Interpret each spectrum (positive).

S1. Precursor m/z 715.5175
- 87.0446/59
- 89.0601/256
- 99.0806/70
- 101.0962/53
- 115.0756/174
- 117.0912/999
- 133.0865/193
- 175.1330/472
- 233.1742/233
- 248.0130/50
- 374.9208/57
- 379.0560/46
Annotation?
Small ions: 117.0912 C6H13O2+, 115.0756 C6H11O2+, 101.0962 C6H13O+, 99.0806 C6H11O+, 89.0601 C4H9O2+, 87.0446 C4H7O2+. Often a marker: 89.0601 (polyethylene glycol unit); isomers are possible. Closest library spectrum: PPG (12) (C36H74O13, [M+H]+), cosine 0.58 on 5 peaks; too weak to name it. Retention time: 6.3 min.

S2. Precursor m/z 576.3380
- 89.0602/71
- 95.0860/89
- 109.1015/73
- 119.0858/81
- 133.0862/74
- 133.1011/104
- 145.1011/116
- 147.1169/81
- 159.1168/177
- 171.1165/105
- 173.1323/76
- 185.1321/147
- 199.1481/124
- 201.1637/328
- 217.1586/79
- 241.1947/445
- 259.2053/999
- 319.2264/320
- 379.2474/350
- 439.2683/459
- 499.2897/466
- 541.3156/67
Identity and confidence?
Small ions: 173.1323 C13H17+, 171.1165 C13H15+, 159.1168 C12H15+, 147.1169 C11H15+, 145.1011 C11H13+, 119.0858 C9H11+, 109.1015 C8H13+, 95.0860 C7H11+, 89.0602 C4H9O2+. Retention time: 6.3 min.

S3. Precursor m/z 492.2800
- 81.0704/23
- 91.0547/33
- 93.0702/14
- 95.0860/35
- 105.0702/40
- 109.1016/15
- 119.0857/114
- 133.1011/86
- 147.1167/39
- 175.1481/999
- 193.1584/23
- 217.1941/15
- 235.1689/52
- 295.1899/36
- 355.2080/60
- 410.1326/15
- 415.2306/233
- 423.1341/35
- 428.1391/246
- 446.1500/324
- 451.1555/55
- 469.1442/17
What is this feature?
Small ions: 119.0857 C9H11+. Retention time: 6.3 min.

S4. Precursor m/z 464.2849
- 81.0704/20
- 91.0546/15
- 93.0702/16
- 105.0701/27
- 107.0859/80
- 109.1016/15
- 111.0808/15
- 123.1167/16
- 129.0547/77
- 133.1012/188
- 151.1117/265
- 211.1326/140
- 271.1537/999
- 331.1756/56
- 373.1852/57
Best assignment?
Small ions: 129.0547 C6H9O3+, 107.0859 C8H11+. Retention time: 6.3 min.

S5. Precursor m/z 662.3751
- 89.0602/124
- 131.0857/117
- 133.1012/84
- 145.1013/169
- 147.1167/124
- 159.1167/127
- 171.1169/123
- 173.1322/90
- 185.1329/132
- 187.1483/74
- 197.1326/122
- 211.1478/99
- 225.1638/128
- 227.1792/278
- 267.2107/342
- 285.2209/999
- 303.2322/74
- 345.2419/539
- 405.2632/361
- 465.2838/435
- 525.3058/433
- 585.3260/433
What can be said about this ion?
Small ions: 173.1322 C13H17+, 171.1169 C13H15+, 159.1167 C12H15+, 147.1167 C11H15+, 145.1013 C11H13+, 131.0857 C10H11+, 89.0602 C4H9O2+. Retention time: 6.4 min.

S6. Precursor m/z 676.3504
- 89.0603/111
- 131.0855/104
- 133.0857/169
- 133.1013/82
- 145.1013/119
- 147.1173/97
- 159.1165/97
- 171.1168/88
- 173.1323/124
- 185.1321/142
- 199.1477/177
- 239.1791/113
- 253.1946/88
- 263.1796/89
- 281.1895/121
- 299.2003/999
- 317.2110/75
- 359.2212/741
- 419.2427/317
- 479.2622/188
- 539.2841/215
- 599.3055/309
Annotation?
Small ions: 173.1323 C13H17+, 171.1168 C13H15+, 159.1165 C12H15+, 147.1173 C11H15+, 145.1013 C11H13+, 131.0855 C10H11+, 89.0603 C4H9O2+. Retention time: 6.4 min.

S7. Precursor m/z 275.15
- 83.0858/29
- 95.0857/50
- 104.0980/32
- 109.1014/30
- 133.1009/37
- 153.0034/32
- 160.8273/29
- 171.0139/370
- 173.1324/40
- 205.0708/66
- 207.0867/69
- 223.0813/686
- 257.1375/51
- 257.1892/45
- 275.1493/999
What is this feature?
Small ions: 173.1324 C13H17+, 95.0857 C7H11+. Retention time: 6.4 min.

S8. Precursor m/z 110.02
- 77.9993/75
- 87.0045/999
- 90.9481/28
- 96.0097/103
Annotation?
Reads as magnesium adduct ion (MgC2H4N3O+). Retention time: 6.4 min.

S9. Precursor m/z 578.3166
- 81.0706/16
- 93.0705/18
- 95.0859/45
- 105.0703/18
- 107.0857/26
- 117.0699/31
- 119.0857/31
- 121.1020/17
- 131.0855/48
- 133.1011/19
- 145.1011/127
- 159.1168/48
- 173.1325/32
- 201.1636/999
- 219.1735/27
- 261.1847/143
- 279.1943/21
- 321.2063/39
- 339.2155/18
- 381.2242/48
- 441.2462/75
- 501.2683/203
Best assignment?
Small ions: 145.1011 C11H13+. Retention time: 6.4 min.

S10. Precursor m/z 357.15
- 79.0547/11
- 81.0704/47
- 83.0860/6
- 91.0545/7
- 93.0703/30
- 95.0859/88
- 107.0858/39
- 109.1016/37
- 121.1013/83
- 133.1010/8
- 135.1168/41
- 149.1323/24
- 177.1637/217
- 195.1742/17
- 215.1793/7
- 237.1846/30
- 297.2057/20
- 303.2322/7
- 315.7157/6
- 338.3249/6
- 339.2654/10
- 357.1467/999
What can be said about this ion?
Small ions: 149.1323 C11H17+, 135.1168 C10H15+, 121.1013 C9H13+, 109.1016 C8H13+, 107.0858 C8H11+, 95.0859 C7H11+, 93.0703 C7H9+, 81.0704 C6H9+. Retention time: 6.4 min.

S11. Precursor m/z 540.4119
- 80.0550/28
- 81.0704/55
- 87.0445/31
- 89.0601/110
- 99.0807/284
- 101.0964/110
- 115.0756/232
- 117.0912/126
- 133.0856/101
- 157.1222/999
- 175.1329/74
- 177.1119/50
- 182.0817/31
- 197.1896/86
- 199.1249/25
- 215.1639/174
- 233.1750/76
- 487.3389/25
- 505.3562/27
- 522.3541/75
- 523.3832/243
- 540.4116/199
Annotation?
Small ions: 117.0912 C6H13O2+, 115.0756 C6H11O2+, 101.0964 C6H13O+, 99.0807 C6H11O+, 89.0601 C4H9O2+, 81.0704 C6H9+. Retention time: 6.4 min.

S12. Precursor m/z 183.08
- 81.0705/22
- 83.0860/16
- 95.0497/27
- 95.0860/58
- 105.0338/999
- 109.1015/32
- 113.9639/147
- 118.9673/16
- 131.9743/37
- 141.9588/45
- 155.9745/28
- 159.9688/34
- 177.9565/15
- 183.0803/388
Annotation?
Small ions: 95.0860 C7H11+. Retention time: 6.4 min.

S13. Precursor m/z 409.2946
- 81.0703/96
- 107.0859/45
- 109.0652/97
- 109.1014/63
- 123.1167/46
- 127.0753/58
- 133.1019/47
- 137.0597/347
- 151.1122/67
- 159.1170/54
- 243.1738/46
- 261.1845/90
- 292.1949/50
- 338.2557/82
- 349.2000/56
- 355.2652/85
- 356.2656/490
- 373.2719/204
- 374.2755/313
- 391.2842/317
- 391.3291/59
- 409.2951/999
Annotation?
Small ions: 159.1170 C12H15+, 151.1122 C10H15O+, 123.1167 C9H15+, 109.1014 C8H13+, 109.0652 C7H9O+, 107.0859 C8H11+, 81.0703 C6H9+. Retention time: 6.4 min.

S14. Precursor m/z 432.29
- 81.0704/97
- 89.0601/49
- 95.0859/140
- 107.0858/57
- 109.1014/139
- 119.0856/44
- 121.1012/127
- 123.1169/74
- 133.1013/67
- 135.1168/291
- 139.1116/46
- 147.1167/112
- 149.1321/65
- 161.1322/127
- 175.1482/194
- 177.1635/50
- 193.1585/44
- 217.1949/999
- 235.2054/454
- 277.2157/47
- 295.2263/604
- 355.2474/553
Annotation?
Small ions: 161.1322 C12H17+, 149.1321 C11H17+, 147.1167 C11H15+, 135.1168 C10H15+, 123.1169 C9H15+, 121.1012 C9H13+, 109.1014 C8H13+, 107.0858 C8H11+, 95.0859 C7H11+, 81.0704 C6H9+. Retention time: 6.4 min.

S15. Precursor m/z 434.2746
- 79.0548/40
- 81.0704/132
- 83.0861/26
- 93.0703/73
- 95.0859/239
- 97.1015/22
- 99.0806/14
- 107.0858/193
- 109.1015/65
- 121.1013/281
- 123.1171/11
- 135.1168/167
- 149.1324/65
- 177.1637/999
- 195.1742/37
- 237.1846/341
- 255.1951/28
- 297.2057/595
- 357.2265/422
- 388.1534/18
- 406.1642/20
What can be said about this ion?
Small ions: 149.1324 C11H17+, 135.1168 C10H15+, 121.1013 C9H13+, 109.1015 C8H13+, 107.0858 C8H11+, 95.0859 C7H11+, 93.0703 C7H9+, 81.0704 C6H9+. Retention time: 6.4 min.

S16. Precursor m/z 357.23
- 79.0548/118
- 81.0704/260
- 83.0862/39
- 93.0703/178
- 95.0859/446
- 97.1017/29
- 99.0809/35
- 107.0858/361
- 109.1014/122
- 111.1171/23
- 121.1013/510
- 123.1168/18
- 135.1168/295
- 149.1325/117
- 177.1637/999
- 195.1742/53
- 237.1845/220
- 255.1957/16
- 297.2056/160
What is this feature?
Small ions: 149.1325 C11H17+, 135.1168 C10H15+, 121.1013 C9H13+, 109.1014 C8H13+, 107.0858 C8H11+, 95.0859 C7H11+, 93.0703 C7H9+, 81.0704 C6H9+, 79.0548 C6H7+. Retention time: 6.4 min.

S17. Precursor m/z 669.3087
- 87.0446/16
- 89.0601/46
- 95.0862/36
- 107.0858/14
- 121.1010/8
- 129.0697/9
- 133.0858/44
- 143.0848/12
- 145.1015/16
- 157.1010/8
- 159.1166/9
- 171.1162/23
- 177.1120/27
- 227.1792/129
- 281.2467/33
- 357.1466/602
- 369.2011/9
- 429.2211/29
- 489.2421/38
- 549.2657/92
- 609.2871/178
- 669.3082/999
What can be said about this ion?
Small ions: 95.0862 C7H11+, 89.0601 C4H9O2+. Retention time: 6.4 min.

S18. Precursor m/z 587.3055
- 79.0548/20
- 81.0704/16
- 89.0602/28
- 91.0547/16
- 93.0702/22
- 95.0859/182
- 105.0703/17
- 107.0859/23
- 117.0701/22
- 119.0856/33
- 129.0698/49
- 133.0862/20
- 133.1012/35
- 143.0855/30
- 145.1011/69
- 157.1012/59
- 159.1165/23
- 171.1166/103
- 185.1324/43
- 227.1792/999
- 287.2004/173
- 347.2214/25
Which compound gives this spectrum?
Small ions: 171.1166 C13H15+, 157.1012 C12H13+, 145.1011 C11H13+, 95.0859 C7H11+. Retention time: 6.4 min.

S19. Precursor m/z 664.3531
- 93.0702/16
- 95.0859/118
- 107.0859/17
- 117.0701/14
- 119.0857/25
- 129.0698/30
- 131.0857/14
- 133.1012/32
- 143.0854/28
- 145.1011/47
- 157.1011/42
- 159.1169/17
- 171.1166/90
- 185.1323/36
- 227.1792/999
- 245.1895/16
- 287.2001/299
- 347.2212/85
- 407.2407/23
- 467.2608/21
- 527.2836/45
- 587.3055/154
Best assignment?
Small ions: 171.1166 C13H15+, 95.0859 C7H11+. Retention time: 6.5 min.

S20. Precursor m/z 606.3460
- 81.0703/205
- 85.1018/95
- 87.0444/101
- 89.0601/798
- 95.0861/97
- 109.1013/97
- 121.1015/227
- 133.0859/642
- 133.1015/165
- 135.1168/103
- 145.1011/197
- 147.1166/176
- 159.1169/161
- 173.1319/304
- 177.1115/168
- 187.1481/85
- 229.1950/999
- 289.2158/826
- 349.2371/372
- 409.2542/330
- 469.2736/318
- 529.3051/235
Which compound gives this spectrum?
Small ions: 173.1319 C13H17+, 159.1169 C12H15+, 147.1166 C11H15+, 145.1011 C11H13+, 135.1168 C10H15+, 121.1015 C9H13+, 109.1013 C8H13+, 95.0861 C7H11+, 89.0601 C4H9O2+, 87.0444 C4H7O2+, 85.1018 C6H13+, 81.0703 C6H9+. Often a marker: 89.0601 (polyethylene glycol unit); isomers are possible. Retention time: 6.5 min.

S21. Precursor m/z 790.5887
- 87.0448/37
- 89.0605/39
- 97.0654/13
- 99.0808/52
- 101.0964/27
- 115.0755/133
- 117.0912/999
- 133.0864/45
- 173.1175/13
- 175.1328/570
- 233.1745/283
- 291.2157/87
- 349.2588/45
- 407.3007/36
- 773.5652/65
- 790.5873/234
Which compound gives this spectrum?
Small ions: 117.0912 C6H13O2+, 115.0755 C6H11O2+, 99.0808 C6H11O+. Retention time: 6.5 min.

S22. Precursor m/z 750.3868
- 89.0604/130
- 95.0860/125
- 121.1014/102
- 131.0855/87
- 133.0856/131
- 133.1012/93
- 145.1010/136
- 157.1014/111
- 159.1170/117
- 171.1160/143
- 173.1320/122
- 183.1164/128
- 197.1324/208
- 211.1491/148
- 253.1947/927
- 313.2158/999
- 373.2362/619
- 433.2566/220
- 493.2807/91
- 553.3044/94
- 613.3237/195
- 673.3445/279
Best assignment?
Small ions: 173.1320 C13H17+, 159.1170 C12H15+, 157.1014 C12H13+, 145.1010 C11H13+, 131.0855 C10H11+, 121.1014 C9H13+, 95.0860 C7H11+, 89.0604 C4H9O2+. Retention time: 6.5 min.

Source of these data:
Sample origin: Homo sapiens
MS platform: Q Exactive
Study design: Fecal samples from participants of a citizen-science gut microbiome project (American Gut and UK gut) were analysed by mass spectrometry.
Method: Q Exactive
Material: feces
Dataset: AMG SeedGrant
